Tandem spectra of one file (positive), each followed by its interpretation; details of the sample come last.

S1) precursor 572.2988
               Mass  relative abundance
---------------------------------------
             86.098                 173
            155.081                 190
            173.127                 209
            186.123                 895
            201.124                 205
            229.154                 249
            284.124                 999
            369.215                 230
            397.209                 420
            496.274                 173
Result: By mass alone: 155.081 C7H11N2O2+. tR 3.6 min.

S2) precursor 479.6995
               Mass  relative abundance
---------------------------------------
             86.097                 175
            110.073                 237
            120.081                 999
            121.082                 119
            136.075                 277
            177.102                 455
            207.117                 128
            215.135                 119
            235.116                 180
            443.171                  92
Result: By mass alone: 120.081 C8H10N+. tR 3.4 min.

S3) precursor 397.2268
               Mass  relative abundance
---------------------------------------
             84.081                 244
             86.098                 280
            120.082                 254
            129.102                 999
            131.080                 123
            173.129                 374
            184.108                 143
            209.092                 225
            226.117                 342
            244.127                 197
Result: By mass alone: 173.129 C8H17N2O2+, 129.102 C6H13N2O+, 84.081 C5H10N+. tR 3.5 min.

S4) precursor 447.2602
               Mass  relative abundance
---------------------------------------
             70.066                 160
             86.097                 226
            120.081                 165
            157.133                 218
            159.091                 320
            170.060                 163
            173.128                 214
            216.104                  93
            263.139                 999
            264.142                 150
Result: Likely formula C23H34N4O5 ([M+H]+, ion C23H35N4O5+). tR 3.6 min.
Structure candidates for C23H34N4O5 [M+H]+, most likely first: 17% CC(C)CC(NC(=O)C(C)N)C(=O)N1CCCC1C(=O)NC(Cc1ccccc1)C(=O)O | 7% CCC(C)C(NC(=O)C(C)N)C(=O)N1CCCC1C(=O)NC(Cc1ccccc1)C(=O)O (in silico) | 76% not listed
Peaks: 263.139 C14H19N2O3+ | 173.128 C8H17N2O2+ | 170.060 C11H8NO+ | 159.091 C10H11N2+ | 157.133 C8H17N2O+ | 120.081 C8H10N+ | 86.097 C5H12N+

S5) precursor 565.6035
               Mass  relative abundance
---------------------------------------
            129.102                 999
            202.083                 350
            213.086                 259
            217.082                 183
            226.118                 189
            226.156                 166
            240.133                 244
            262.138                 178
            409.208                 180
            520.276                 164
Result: By mass alone: 129.102 C6H13N2O+. tR 3.2 min.

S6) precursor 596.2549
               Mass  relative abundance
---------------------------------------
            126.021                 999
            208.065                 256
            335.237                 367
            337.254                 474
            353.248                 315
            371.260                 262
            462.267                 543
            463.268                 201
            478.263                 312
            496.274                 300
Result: Best ion formula, uncertain: C26H46NO10S2+. tR 3.7 min.
Structure candidates for C26H45NO10S2 [M+H]+, most likely first: 47% 3-Sulfocholyltaurine, CC(CCC(=O)NCCS(=O)(=O)O)C1CCC2C3C(O)CC4CC(OS(=O)(=O)O)CCC4(C)C3CC(O)C12C | 53% not listed
Peaks: 496.274 C26H42NO6S+ (H4O4S lost) | 371.260 C21H39O3S+ | 353.248 C24H33O2+ | 335.237 C24H31O+ | 126.021 C2H8NO3S+

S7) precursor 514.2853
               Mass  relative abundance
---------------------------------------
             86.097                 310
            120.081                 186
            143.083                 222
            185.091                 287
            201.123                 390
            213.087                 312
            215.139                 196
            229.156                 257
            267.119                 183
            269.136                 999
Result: By mass alone: 120.081 C8H10N+. tR 3.6 min.

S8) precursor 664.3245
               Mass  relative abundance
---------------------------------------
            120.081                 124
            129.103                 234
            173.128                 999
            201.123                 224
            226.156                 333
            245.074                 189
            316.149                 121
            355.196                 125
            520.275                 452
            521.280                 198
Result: By mass alone: 173.128 C8H17N2O2+, 129.103 C6H13N2O+. tR 3.3 min.

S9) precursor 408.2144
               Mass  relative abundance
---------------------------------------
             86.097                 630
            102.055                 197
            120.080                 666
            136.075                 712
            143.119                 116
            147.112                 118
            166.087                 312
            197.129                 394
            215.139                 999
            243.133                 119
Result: Tentatively Glu-Ile-Phe, CCC(C)C(NC(=O)C(N)CCC(=O)O)C(=O)NC(Cc1ccccc1)C(=O)O or a related isomer (C20H29N3O6, [M+H]+). Class: Polypeptides. tR 3.3 min.
Structure candidates for C20H29N3O6 [M+H]+, most likely first: 30% Glu-Leu-Phe, CC(C)CC(NC(=O)C(N)CCC(=O)O)C(=O)NC(Cc1ccccc1)C(=O)O | 28% Glu-Ile-Phe, CCC(C)C(NC(=O)C(N)CCC(=O)O)C(=O)NC(Cc1ccccc1)C(=O)O | 42% not listed
Peaks: 215.139 C10H19N2O3+ | 166.087 C9H12NO2+ | 147.112 C6H15N2O2+ | 136.075 C8H10NO+ | 120.080 C8H10N+ | 102.055 C4H8NO2+ | 86.097 C5H12N+

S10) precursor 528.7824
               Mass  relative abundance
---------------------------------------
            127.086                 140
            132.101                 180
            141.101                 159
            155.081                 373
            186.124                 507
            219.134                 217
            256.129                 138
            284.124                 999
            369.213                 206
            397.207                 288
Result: By mass alone: 155.081 C7H11N2O2+, 132.101 C6H14NO2+, 127.086 C6H11N2O+. tR 3.7 min.

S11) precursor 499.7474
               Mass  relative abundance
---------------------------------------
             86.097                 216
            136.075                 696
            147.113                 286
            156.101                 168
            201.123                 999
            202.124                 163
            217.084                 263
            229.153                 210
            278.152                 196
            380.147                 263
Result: By mass alone: 156.101 C8H14NO2+, 147.113 C6H15N2O2+, 136.075 C8H10NO+. tR 3.6 min.

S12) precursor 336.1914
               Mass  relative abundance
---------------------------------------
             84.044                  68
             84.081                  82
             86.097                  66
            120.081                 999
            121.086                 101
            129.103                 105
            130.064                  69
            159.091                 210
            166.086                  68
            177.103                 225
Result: Likely formula C17H25N3O4 ([M+H]+, ion C17H26N3O4+). This scan alone may not settle the call. tR 3.2 min.
Structure candidates for C17H25N3O4 [M+H]+, most likely first: 37% Ile-Gly-Phe, CCC(C)C(N)C(=O)NCC(=O)NC(Cc1ccccc1)C(=O)O | 10% Leu-Gly-Phe, CC(C)CC(N)C(=O)NCC(=O)NC(Cc1ccccc1)C(=O)O | 53% not listed
Peaks: 177.103 C10H13N2O+ | 166.086 C9H12NO2+ | 159.091 C10H11N2+ | 130.064 C9H8N+ | 129.103 C6H13N2O+ | 120.081 C8H10N+ | 84.081 C5H10N+ | 84.044 C4H6NO+

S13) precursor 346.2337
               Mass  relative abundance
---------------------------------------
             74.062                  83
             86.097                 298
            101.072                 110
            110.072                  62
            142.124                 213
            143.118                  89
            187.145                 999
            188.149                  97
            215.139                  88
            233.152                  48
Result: Tentatively Thr-Leu-Ile, CCC(C)C(NC(=O)C(CC(C)C)NC(=O)C(N)C(C)O)C(=O)O or a related isomer (C16H31N3O5, [M+H]+). Class: Polypeptides. tR 3.1 min.
Structure candidates for C16H31N3O5 [M+H]+, most likely first: 10% Thr-Ile-Leu, CCC(C)C(NC(=O)C(N)C(C)O)C(=O)NC(CC(C)C)C(=O)O | 8% Thr-Ile-Ile, CCC(C)C(NC(=O)C(NC(=O)C(N)C(C)O)C(C)CC)C(=O)O | 5% Thr-Leu-Ile, CCC(C)C(NC(=O)C(CC(C)C)NC(=O)C(N)C(C)O)C(=O)O | 4% Thr-Leu-Leu, CC(C)CC(NC(=O)C(CC(C)C)NC(=O)C(N)C(C)O)C(=O)O | 73% not listed
Peaks: 215.139 C10H19N2O3+ | 187.145 C9H19N2O2+ | 143.118 C7H15N2O+ | 110.072 C5H8N3+ | 86.097 C5H12N+

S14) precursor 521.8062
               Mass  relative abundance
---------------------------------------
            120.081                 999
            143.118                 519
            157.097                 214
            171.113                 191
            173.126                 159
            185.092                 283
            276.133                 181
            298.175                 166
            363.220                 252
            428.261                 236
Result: By mass alone: 171.113 C8H15N2O2+, 157.097 C7H13N2O2+, 120.081 C8H10N+. tR 3.6 min.

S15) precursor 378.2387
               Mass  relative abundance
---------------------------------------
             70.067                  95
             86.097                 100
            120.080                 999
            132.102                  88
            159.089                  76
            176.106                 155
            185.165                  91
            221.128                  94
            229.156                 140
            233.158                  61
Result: Tentatively Ile-Phe-Val, CCC(C)C(N)C(=O)NC(Cc1ccccc1)C(=O)NC(C(=O)O)C(C)C or a related isomer (C20H31N3O4, [M+H]+). tR 3.4 min.
Peaks: 221.128 C12H17N2O2+ | 185.165 C10H21N2O+ | 176.106 C11H14NO+ | 132.102 C6H14NO2+ | 120.080 C8H10N+ | 86.097 C5H12N+

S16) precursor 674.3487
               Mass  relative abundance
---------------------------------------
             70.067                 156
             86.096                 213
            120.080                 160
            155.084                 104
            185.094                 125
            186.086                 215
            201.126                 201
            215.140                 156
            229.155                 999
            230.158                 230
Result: By mass alone: 86.096 C5H12N+. tR 3.4 min.

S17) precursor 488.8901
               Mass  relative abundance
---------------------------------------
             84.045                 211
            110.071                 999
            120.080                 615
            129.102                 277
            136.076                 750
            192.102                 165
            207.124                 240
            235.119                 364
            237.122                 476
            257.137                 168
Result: By mass alone: 136.076 C8H10NO+, 129.102 C6H13N2O+, 120.080 C8H10N+, 110.071 C5H8N3+. tR 3.4 min.

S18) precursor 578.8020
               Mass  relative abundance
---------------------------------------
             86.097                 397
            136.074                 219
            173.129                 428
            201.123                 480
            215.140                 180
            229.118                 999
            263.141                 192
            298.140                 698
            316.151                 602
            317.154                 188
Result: By mass alone: 173.129 C8H17N2O2+. tR 3.2 min.

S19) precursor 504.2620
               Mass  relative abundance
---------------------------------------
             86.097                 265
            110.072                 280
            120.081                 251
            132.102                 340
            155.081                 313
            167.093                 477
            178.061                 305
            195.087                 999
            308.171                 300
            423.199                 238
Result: By mass alone: 167.093 C7H11N4O+, 120.081 C8H10N+, 110.072 C5H8N3+, 86.097 C5H12N+. tR 3.5 min.

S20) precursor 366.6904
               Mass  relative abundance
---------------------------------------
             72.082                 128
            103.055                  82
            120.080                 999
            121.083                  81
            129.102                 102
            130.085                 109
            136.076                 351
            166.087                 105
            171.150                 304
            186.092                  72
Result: By mass alone: 136.076 C8H10NO+, 129.102 C6H13N2O+, 120.080 C8H10N+. tR 3.1 min.

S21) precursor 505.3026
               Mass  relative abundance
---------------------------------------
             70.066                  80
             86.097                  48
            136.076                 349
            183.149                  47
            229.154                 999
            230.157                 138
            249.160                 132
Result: Tentatively CCC(C)C(NC(=O)C1CCCN1C(=O)C(NC(=O)C(N)Cc1ccc(O)cc1)C(C)CC)C(=O)O or a related isomer (C26H40N4O6, [M+H]+). tR 3.4 min.
Peaks: 249.160 C14H21N2O2+ | 229.154 C11H21N2O3+ | 183.149 C10H19N2O+ | 136.076 C8H10NO+ | 86.097 C5H12N+ | 70.066 C4H8N+

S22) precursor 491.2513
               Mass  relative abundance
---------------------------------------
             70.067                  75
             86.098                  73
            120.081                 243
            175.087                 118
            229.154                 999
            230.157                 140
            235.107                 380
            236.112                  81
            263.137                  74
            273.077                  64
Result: Likely formula C24H34N4O7 ([M+H]+, ion C24H35N4O7+). tR 3.6 min.
Structure candidates for C24H34N4O7 [M+H]+, most likely first: 15% CCC(C)C(NC(=O)C1CCCN1C(=O)C(Cc1ccccc1)NC(=O)C(N)CC(=O)O)C(=O)O (in silico) | 6% CC(C)CC(NC(=O)C1CCCN1C(=O)C(Cc1ccccc1)NC(=O)C(N)CC(=O)O)C(=O)O (in silico) | 79% not listed
Peaks: 235.107 C12H15N2O3+ | 229.154 C11H21N2O3+ | 175.087 C10H11N2O+ | 120.081 C8H10N+

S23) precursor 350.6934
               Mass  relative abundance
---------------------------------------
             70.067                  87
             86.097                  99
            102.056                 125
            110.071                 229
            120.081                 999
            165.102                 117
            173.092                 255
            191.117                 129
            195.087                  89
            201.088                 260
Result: By mass alone: 120.081 C8H10N+, 110.071 C5H8N3+. tR 3.4 min.

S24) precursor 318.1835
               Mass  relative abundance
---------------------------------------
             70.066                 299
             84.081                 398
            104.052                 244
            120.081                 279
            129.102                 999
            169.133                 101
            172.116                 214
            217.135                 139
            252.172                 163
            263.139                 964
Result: By mass alone: 129.102 C6H13N2O+, 120.081 C8H10N+. tR 3.2 min.

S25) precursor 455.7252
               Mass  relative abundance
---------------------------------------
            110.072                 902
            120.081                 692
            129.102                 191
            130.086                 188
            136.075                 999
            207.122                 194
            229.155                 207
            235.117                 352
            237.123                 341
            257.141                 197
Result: By mass alone: 136.075 C8H10NO+, 130.086 C6H12NO2+, 129.102 C6H13N2O+, 120.081 C8H10N+, 110.072 C5H8N3+. tR 3.3 min.

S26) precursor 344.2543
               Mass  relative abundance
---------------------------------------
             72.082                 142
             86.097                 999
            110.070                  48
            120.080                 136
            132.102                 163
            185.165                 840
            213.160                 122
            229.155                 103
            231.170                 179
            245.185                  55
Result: Tentatively Val-Leu-Ile, CCC(C)C(NC(=O)C(CC(C)C)NC(=O)C(N)C(C)C)C(=O)O or a related isomer (C17H33N3O4, [M+H]+). Class: Polypeptides. tR 3.2 min.
Structure candidates for C17H33N3O4 [M+H]+, most likely first: 6% Val-Ile-Ile, CCC(C)C(NC(=O)C(NC(=O)C(N)C(C)C)C(C)CC)C(=O)O | 4% Val-Ile-Leu, CCC(C)C(NC(=O)C(N)C(C)C)C(=O)NC(CC(C)C)C(=O)O | 3% Val-Leu-Ile, CCC(C)C(NC(=O)C(CC(C)C)NC(=O)C(N)C(C)C)C(=O)O | 87% not listed
Peaks: 245.185 C12H25N2O3+ (C5H9NO lost) | 231.170 C11H23N2O3+ | 229.155 C11H21N2O3+ | 213.160 C11H21N2O2+ | 185.165 C10H21N2O+ | 132.102 C6H14NO2+ | 120.080 C8H10N+ | 86.097 C5H12N+

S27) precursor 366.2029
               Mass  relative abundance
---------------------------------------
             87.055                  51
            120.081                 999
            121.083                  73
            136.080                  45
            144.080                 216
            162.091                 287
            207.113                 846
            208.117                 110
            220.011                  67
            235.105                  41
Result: Likely formula C18H27N3O5 ([M+H]+, ion C18H28N3O5+). Class: Polypeptides. tR 3.3 min.
Structure candidates for C18H27N3O5 [M+H]+, most likely first: 23% Ser-Phe-Leu, CC(C)CC(NC(=O)C(Cc1ccccc1)NC(=O)C(N)CO)C(=O)O | 15% Ser-Phe-Ile, CCC(C)C(NC(=O)C(Cc1ccccc1)NC(=O)C(N)CO)C(=O)O | 62% not listed
Peaks: 207.113 C11H15N2O2+ | 162.091 C10H12NO+ | 120.081 C8H10N+ | 87.055 C3H7N2O+

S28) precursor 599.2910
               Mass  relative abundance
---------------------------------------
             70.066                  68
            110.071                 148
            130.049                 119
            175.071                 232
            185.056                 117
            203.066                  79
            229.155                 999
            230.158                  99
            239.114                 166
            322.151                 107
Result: By mass alone: 130.049 C5H8NO3+, 110.071 C5H8N3+. tR 3.1 min.

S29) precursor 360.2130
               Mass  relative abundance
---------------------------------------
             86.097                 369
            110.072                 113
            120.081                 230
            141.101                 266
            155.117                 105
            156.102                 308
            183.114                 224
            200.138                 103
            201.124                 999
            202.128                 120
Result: Tentatively Asp-Leu-Ile, CCC(C)C(NC(=O)C(CC(C)C)NC(=O)C(N)CC(=O)O)C(=O)O or a related isomer (C16H29N3O6, [M+H]+). Class: Polypeptides. tR 3.2 min.
Structure candidates for C16H29N3O6 [M+H]+, most likely first: 11% Asp-Ile-Ile, CCC(C)C(NC(=O)C(NC(=O)C(N)CC(=O)O)C(C)CC)C(=O)O | 8% Asp-Leu-Ile, CCC(C)C(NC(=O)C(CC(C)C)NC(=O)C(N)CC(=O)O)C(=O)O | 7% Asp-Leu-Leu, CC(C)CC(NC(=O)C(CC(C)C)NC(=O)C(N)CC(=O)O)C(=O)O | 7% Asp-Ile-Leu, CCC(C)C(NC(=O)C(N)CC(=O)O)C(=O)NC(CC(C)C)C(=O)O | 67% not listed
Peaks: 201.124 C9H17N2O3+ | 200.138 C9H18N3O2+ | 156.102 C8H14NO2+ | 155.117 C8H15N2O+ | 120.081 C8H10N+ | 110.072 C5H8N3+ | 86.097 C5H12N+

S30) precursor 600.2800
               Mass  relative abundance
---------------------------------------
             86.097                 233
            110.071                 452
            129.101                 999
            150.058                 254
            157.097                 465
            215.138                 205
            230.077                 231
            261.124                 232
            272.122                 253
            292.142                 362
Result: By mass alone: 157.097 C7H13N2O2+, 110.071 C5H8N3+, 86.097 C5H12N+. tR 3.2 min.

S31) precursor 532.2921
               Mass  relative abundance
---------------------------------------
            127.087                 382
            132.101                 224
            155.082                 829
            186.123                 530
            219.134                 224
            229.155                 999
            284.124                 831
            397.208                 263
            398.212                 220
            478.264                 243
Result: Composition C26H46NO8S+; not identified further. This scan alone may not settle the call. tR 3.7 min.

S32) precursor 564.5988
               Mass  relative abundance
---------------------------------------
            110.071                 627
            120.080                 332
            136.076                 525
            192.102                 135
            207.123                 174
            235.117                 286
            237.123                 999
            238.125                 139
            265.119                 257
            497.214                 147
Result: By mass alone: 120.080 C8H10N+, 110.071 C5H8N3+. tR 3.5 min.

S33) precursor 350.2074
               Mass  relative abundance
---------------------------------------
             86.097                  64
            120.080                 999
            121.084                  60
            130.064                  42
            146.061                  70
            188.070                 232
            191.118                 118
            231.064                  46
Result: Tentatively Ala-Phe-Leu, CC(C)CC(NC(=O)C(Cc1ccccc1)NC(=O)C(C)N)C(=O)O or a related isomer (C18H27N3O4, [M+H]+). tR 3.3 min.
Structure candidates for C18H27N3O4 [M+H]+, most likely first: 6% Ala-Phe-Leu, CC(C)CC(NC(=O)C(Cc1ccccc1)NC(=O)C(C)N)C(=O)O | 4% Ala-Phe-Ile, CCC(C)C(NC(=O)C(Cc1ccccc1)NC(=O)C(C)N)C(=O)O | 90% not listed
Peaks: 191.118 C11H15N2O+ | 188.070 C11H10NO2+ | 146.061 C9H8NO+ | 130.064 C9H8N+ | 120.080 C8H10N+ | 86.097 C5H12N+

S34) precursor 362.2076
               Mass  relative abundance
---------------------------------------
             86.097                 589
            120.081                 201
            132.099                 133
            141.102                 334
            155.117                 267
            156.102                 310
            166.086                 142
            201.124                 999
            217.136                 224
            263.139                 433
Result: Best ion formula, uncertain: C19H28N3O4+. tR 3.1 min.
Structure candidates for C19H27N3O4 [M+H]+, most likely first: 12% Val-Pro-Phe, CC(C)C(N)C(=O)N1CCCC1C(=O)NC(Cc1ccccc1)C(=O)O | 88% not listed
Peaks: 263.139 C14H19N2O3+ (C5H9NO lost) | 201.124 C9H17N2O3+ | 166.086 C9H12NO2+ | 156.102 C8H14NO2+ | 141.102 C7H13N2O+ | 120.081 C8H10N+ | 86.097 C5H12N+

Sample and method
Organism or sample type: Mus musculus
Acquired on: impact
Preparation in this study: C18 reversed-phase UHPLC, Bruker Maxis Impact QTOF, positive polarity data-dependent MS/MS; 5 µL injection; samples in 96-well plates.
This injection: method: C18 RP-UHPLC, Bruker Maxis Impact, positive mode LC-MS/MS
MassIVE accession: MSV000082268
